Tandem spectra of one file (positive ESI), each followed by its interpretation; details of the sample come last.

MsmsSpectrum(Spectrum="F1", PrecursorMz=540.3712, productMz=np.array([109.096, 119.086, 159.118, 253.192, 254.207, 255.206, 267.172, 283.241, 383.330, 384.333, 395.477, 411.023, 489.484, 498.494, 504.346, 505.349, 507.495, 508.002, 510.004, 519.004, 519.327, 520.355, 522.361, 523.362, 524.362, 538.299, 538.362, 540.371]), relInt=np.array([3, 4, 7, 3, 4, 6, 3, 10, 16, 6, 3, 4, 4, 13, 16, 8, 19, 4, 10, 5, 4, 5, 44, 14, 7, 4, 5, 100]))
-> Tentative composition C30H54NO5S+. This scan alone may not settle the call. Retention time: 419 s.

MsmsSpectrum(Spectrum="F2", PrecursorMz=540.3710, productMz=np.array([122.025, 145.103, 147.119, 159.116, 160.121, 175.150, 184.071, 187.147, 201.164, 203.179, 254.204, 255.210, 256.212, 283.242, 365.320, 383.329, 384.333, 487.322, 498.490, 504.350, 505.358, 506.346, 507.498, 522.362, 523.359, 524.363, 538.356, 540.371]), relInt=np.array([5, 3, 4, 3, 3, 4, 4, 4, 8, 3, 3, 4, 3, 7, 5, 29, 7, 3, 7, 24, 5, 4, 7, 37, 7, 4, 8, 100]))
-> Tentative composition C30H54NO5S+. Retention time: 418 s.

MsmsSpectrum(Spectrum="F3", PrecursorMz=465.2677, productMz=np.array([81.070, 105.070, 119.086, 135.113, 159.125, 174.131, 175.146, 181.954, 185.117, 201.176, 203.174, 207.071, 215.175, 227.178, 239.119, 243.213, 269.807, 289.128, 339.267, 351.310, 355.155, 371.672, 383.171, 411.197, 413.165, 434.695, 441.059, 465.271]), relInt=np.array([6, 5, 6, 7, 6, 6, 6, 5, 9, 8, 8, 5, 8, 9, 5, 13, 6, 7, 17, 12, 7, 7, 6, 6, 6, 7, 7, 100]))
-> Low-mass fragments fit 105.070 C8H9+. Retention time: 421 s.

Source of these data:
Source: Mus musculus
Acquired on: maXis
Data set: CalTech murine model autism study
